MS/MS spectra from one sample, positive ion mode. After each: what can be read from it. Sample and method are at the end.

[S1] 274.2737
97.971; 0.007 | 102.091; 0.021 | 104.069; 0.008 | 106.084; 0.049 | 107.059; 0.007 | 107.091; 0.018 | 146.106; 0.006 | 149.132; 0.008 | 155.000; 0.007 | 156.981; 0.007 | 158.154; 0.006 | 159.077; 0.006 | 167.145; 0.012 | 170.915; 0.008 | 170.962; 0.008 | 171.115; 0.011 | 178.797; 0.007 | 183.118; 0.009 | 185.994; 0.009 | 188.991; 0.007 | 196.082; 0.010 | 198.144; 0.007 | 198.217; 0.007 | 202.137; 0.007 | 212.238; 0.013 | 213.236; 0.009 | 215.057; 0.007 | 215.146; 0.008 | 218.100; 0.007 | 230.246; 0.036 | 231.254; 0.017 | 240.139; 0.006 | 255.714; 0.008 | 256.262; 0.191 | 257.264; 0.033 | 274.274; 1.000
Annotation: Ion C16H36NO2+, likely [M+H]+ of C16H35NO2; structure open. Confidence 0.85. It comes off at 2.0 min.
Possible structures (probability): Lauryldiethanolamine, CCCCCCCCCCCCN(CCO)CCO as [M+H]+, p=6% | Palmitic acid, CCCCCCCCCCCCCCCC(=O)O as [M+NH4]+, p=4% | not listed, p=90%
Assigned peaks: m/z 274.274 C16H36NO2+ precursor | m/z 256.262 C16H34NO+ (loss of H2O) | m/z 230.246 C14H32NO+ (loss of C2H4O) | m/z 212.238 C14H30N+ (loss of C2H6O2) | m/z 149.132 C11H17+ | m/z 104.069 C4H10NO2+ | m/z 102.091 C5H12NO+

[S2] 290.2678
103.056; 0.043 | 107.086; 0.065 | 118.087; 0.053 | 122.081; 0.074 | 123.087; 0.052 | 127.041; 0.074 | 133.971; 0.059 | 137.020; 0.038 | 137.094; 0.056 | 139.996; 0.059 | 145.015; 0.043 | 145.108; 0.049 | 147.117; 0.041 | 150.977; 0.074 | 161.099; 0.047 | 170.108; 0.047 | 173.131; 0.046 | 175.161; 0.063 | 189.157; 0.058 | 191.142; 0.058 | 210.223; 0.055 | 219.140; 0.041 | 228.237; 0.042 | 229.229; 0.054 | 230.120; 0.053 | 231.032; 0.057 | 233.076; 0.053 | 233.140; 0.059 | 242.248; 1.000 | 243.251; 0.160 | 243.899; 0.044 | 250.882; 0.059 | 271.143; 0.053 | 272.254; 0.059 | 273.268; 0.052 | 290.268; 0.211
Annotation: Ion formula probably C16H36NO3+. This scan alone may not settle the call. Confidence 0.76. It comes off at 2.0 min.
Assigned peaks: m/z 290.268 C16H36NO3+ precursor | m/z 242.248 C15H32NO+ (loss of CH4O2) | m/z 210.223 C14H28N+ (loss of C2H8O3) | m/z 147.117 C11H15+ | m/z 122.081 C4H12NO3+ | m/z 118.087 C5H12NO2+ | m/z 107.086 C8H11+

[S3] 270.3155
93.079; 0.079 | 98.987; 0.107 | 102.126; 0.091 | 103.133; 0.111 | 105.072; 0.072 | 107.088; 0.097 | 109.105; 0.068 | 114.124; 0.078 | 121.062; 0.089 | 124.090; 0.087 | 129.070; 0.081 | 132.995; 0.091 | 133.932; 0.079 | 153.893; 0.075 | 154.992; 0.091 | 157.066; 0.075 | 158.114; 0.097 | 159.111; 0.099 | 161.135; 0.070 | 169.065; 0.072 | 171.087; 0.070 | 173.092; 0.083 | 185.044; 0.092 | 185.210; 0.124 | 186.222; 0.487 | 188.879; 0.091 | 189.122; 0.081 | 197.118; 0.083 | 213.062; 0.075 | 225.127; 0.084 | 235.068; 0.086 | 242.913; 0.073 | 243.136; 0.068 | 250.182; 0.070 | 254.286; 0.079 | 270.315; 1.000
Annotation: Ion formula probably C18H40N+. It comes off at 2.2 min.

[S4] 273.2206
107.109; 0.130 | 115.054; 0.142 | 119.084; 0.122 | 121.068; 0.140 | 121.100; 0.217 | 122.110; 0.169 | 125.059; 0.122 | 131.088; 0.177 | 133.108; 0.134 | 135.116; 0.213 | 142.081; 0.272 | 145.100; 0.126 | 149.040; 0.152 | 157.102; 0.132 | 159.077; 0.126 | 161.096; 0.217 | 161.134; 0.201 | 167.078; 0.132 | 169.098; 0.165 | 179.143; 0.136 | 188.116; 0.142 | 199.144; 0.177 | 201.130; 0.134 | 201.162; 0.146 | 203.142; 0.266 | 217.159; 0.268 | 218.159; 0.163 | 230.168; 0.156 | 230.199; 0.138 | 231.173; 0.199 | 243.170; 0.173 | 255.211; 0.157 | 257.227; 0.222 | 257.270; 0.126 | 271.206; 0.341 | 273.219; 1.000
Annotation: Ion C19H29O+, likely [M+H]+ of C19H28O; structure open. Confidence 0.85. It comes off at 2.8 min.
Possible structures for C19H28O [M+H]+ (probability): 18-Norabieta-8,11,13-trien-4-ol, CC(C)c1ccc2c(c1)CCC1C(C)(O)CCCC21C, p=6% | CC(C)c1ccc2c(c1O)CC1C(C)(C)CCCC21C, p=6% | CC1(C)CC2(C)CC(=O)C3=CCCCC4(C)CCC1C342, p=4% | C=CC1(C)C=C2CCC3C(C)C(=O)CCC3(C)C2CC1, p=3% | not listed, p=81%
Assigned peaks: m/z 273.219 C19H29O+ precursor | m/z 255.211 C19H27+ (loss of H2O) | m/z 231.173 C16H23O+ (loss of C3H6) | m/z 217.159 C15H21O+ (loss of C4H8) | m/z 203.142 C14H19O+ (loss of C5H10) | m/z 201.162 C15H21+ (loss of C4H8O) | m/z 201.130 C14H17O+ (loss of C5H12) | m/z 179.143 C12H19O+ (loss of C7H10) | m/z 161.134 C12H17+ | m/z 161.096 C11H13O+ | m/z 157.102 C12H13+ | m/z 145.100 C11H13+ | m/z 135.116 C10H15+ | m/z 121.100 C9H13+ | m/z 119.084 C9H11+ | m/z 115.054 C9H7+

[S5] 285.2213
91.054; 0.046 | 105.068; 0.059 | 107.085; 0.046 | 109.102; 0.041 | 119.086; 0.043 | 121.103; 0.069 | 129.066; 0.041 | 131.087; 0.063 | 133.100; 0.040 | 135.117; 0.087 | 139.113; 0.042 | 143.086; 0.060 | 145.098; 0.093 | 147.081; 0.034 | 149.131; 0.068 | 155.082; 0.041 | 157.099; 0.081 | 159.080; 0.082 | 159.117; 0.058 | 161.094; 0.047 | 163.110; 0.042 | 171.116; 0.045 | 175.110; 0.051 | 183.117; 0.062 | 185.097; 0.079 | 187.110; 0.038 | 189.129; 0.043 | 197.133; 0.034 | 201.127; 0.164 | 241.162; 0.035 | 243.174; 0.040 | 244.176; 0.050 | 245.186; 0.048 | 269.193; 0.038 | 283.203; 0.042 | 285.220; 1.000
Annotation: Ion formula probably C20H29O+. Confidence 0.85. It comes off at 2.8 min.
Assigned peaks: m/z 285.220 C20H29O+ precursor | m/z 269.193 C19H25O+ (loss of CH4) | m/z 243.174 C17H23O+ (loss of C3H6) | m/z 201.127 C14H17O+ (loss of C6H12) | m/z 197.133 C15H17+ (loss of C5H12O) | m/z 189.129 C13H17O+ (loss of C7H12) | m/z 187.110 C13H15O+ (loss of C7H14) | m/z 185.097 C13H13O+ | m/z 183.117 C14H15+ | m/z 171.116 C13H15+ | m/z 163.110 C11H15O+ | m/z 159.117 C12H15+ | m/z 159.080 C11H11O+ | m/z 147.081 C10H11O+ | m/z 143.086 C11H11+ | m/z 139.113 C9H15O+ | m/z 135.117 C10H15+ | m/z 133.100 C10H13+ | m/z 131.087 C10H11+ | m/z 119.086 C9H11+ | m/z 109.102 C8H13+ | m/z 107.085 C8H11+ | m/z 105.068 C8H9+ | m/z 91.054 C7H7+

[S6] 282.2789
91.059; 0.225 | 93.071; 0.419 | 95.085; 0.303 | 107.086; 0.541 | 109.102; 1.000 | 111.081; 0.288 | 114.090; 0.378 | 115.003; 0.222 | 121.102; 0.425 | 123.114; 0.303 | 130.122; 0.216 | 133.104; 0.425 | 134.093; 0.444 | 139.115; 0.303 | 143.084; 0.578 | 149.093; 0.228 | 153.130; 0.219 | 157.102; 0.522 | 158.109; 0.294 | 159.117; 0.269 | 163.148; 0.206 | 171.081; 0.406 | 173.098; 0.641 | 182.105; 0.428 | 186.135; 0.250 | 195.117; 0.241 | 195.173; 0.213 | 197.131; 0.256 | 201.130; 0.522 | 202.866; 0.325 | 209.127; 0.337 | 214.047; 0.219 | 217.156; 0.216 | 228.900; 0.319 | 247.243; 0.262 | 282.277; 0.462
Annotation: Ion formula probably C18H36NO+. Some main peaks are unassigned, so the spectrum may be mixed. It comes off at 2.9 min.

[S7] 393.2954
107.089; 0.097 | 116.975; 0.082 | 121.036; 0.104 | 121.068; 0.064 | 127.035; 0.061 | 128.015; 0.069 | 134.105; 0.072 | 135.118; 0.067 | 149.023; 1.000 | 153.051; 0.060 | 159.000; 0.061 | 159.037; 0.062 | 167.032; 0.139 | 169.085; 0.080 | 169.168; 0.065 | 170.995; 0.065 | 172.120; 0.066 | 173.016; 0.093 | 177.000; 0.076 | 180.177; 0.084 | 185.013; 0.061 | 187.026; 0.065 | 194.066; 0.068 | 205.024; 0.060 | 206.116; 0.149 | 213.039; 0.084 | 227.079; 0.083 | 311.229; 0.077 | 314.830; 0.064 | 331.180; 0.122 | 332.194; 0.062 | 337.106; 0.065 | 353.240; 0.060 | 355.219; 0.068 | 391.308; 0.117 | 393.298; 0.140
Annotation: Ion formula probably C22H42NaO4+. This scan alone may not settle the call. It comes off at 3.0 min.

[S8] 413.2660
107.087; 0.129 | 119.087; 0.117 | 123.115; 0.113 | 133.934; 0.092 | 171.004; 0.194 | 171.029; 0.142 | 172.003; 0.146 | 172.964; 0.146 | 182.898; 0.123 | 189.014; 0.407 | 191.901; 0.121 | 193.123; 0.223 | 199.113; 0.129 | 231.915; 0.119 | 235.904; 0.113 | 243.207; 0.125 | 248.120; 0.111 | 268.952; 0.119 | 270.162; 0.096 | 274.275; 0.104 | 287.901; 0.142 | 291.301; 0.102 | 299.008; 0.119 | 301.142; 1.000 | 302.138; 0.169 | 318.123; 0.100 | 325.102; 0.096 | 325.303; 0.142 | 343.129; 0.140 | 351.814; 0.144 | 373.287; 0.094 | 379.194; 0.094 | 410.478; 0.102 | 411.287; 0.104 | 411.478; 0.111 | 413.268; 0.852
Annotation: [M+Na]+ of C24H38O4; a weak lead is Dioctyl Phthalate, CCCCCCCCOC(=O)c1ccccc1C(=O)OCCCCCCCC or something close to it. It comes off at 3.0 min.

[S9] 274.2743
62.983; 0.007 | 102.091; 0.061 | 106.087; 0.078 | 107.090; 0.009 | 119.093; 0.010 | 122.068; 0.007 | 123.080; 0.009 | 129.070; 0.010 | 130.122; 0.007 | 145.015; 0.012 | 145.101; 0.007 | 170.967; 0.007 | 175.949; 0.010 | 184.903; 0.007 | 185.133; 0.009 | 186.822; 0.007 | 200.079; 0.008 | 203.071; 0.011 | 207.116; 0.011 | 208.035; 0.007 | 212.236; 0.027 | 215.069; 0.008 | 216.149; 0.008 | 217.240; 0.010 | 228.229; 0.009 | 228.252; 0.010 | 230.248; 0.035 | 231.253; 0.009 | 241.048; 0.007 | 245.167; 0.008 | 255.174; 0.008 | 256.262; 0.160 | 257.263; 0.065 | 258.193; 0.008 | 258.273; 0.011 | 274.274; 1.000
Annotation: Ion formula probably C16H36NO2+. Confidence 0.85. It comes off at 6.0 min.
Possible structures (probability): Palmitic acid, CCCCCCCCCCCCCCCC(=O)O as [M+NH4]+, p=24% | Lauryldiethanolamine, CCCCCCCCCCCCN(CCO)CCO as [M+H]+, p=5% | not listed, p=71%
Assigned peaks: m/z 274.274 C16H36NO2+ precursor | m/z 256.262 C16H34NO+ (loss of H2O) | m/z 230.248 C14H32NO+ (loss of C2H4O) | m/z 212.236 C14H30N+ (loss of C2H6O2) | m/z 130.122 C7H16NO+ | m/z 106.087 C4H12NO2+ | m/z 102.091 C5H12NO+

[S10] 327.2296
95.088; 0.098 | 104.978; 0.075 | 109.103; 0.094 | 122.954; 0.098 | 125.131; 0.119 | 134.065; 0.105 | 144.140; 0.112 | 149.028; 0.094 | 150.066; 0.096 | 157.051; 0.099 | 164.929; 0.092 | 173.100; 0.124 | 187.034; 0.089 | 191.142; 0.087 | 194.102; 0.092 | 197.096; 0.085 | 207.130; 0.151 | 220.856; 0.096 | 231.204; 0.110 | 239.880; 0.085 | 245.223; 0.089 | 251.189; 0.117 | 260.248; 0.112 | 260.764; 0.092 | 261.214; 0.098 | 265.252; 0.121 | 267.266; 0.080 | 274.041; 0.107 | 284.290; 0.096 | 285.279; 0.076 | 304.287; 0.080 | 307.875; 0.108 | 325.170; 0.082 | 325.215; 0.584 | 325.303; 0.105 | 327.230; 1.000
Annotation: Fragments with one fitting formula: 144.140 C8H18NO+, 125.131 C9H17+. It comes off at 6.5 min.

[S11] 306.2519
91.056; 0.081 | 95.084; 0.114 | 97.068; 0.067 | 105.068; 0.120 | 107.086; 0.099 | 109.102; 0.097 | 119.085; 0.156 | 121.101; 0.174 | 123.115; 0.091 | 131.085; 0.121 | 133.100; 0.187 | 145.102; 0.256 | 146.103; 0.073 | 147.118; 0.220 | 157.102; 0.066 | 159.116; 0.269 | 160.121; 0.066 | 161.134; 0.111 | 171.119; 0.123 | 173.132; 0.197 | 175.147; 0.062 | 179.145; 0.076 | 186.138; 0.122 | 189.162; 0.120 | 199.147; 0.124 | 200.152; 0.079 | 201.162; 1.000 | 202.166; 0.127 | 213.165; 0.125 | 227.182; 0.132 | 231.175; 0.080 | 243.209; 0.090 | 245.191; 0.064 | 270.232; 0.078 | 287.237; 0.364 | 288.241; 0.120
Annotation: Composition C20H33O2+; not identified further. The selected precursor is its M+1 isotope peak. Confidence 0.97. It comes off at 6.7 min.

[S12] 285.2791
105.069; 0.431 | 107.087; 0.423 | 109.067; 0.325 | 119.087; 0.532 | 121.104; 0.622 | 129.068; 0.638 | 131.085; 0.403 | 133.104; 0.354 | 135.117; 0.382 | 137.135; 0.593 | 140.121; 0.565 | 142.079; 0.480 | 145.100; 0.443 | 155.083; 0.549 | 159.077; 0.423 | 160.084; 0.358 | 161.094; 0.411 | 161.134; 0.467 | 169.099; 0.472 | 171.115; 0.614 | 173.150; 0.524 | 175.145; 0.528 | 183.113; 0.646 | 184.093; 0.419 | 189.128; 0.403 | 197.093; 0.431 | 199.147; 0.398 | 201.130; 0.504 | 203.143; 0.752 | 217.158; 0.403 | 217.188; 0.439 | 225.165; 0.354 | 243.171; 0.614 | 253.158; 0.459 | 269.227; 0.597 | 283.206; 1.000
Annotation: Ion formula probably C18H37O2+. This scan alone may not settle the call. Some main peaks are unassigned, so the spectrum may be mixed. It comes off at 6.8 min.

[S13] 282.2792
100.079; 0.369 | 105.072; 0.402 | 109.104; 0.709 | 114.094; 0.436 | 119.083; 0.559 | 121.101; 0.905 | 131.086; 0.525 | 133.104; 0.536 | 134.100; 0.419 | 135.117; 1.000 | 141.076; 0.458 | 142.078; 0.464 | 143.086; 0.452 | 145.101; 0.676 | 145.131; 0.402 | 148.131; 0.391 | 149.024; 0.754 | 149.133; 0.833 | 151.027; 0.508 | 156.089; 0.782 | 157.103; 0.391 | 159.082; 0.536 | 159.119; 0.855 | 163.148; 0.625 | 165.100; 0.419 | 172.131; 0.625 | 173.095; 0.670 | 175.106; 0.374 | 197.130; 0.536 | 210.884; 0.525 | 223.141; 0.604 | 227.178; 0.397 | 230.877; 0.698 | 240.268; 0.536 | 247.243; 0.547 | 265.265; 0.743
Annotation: Ion formula probably C18H36NO+. Some main peaks are unassigned, so the spectrum may be mixed. It comes off at 6.9 min.

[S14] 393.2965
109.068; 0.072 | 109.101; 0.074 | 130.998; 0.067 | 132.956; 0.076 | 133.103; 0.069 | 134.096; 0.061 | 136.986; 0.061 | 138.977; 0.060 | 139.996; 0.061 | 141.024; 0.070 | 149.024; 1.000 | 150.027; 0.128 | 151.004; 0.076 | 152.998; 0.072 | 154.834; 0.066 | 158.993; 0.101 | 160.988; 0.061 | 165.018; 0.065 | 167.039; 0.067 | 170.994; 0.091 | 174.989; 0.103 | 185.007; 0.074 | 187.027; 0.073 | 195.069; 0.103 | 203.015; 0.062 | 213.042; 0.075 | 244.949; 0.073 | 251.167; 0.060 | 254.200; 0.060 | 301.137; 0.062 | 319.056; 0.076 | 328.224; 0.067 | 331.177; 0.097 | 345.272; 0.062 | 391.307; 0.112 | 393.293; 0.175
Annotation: Ion formula probably C22H42NaO4+. This scan alone may not settle the call. It comes off at 7.0 min.

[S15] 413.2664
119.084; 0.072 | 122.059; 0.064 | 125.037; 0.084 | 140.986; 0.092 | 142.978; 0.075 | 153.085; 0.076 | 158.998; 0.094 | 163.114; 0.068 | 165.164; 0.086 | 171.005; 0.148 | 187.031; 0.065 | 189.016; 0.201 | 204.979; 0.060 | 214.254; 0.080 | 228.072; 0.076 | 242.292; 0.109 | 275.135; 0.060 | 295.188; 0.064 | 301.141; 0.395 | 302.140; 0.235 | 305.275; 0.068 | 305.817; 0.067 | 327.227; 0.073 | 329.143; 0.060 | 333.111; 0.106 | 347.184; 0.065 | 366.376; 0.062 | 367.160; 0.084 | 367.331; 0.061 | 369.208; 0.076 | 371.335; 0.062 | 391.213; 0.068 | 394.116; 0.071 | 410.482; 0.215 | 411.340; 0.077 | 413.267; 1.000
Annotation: Composition C24H38NaO4+; not identified further. It comes off at 7.0 min.

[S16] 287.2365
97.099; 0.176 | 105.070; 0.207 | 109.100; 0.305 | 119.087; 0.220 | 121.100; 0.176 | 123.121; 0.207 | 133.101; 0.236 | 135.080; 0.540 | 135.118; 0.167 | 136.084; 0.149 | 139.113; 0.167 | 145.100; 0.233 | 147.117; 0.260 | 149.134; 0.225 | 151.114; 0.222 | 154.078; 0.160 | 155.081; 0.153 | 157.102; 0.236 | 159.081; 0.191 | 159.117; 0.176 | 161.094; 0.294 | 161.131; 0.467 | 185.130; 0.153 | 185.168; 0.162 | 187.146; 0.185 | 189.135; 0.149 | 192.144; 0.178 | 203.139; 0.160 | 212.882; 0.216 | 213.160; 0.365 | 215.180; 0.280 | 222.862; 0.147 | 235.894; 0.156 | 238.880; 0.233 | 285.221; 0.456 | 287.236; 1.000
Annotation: Ion formula probably C20H31O+. It comes off at 7.1 min.

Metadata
MS platform: maXis
This injection: run type: blank
Project: Cave Bacteria Metabolic Profiling
Tags: Cave Bacteria
